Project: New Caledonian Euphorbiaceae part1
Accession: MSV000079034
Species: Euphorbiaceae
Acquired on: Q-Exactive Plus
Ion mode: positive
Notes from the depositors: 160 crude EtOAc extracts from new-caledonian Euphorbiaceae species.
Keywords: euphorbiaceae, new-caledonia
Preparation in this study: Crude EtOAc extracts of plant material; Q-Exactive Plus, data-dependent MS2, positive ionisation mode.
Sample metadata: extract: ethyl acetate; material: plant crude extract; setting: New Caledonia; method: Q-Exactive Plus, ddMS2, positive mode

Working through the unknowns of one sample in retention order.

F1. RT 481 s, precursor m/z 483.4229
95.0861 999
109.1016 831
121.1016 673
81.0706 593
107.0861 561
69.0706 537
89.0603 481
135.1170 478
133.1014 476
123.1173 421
By mass alone: 123.1173 C9H15+, 109.1016 C8H13+, 107.0861 C8H11+, 95.0861 C7H11+, 89.0603 C4H9O2+. Often a marker: 89.0603 (polyethylene glycol unit); isomers are possible.

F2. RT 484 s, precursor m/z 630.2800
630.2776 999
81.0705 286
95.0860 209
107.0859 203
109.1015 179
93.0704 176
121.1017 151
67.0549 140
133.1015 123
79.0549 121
By mass alone: 109.1015 C8H13+, 107.0859 C8H11+, 95.0860 C7H11+, 93.0704 C7H9+, 81.0705 C6H9+, 79.0549 C6H7+.

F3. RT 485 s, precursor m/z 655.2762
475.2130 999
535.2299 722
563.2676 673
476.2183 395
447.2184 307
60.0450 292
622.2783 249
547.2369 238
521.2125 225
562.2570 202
By mass alone: 60.0450 C2H6NO+.

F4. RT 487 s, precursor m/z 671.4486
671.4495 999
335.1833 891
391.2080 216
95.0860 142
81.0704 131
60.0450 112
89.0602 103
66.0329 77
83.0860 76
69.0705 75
By mass alone: 95.0860 C7H11+, 89.0602 C4H9O2+, 83.0860 C6H11+, 81.0704 C6H9+, 69.0705 C5H9+, 60.0450 C2H6NO+.

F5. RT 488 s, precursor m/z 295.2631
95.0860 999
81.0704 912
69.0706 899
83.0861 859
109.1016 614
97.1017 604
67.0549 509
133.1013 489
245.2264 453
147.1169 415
By mass alone: 109.1016 C8H13+, 97.1017 C7H13+, 95.0860 C7H11+, 83.0861 C6H11+, 81.0704 C6H9+.

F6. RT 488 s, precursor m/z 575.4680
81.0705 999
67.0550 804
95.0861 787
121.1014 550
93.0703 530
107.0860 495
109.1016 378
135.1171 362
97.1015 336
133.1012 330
By mass alone: 109.1016 C8H13+, 107.0860 C8H11+, 97.1015 C7H13+, 95.0861 C7H11+, 93.0703 C7H9+, 81.0705 C6H9+.

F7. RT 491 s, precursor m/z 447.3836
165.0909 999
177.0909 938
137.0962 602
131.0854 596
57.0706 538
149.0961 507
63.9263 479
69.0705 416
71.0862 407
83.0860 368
By mass alone: 149.0961 C10H13O+, 137.0962 C9H13O+, 131.0854 C10H11+, 83.0860 C6H11+, 71.0862 C5H11+.

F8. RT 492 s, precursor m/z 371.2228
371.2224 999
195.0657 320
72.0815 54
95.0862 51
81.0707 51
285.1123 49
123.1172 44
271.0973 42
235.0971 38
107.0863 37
By mass alone: 123.1172 C9H15+, 95.0862 C7H11+.
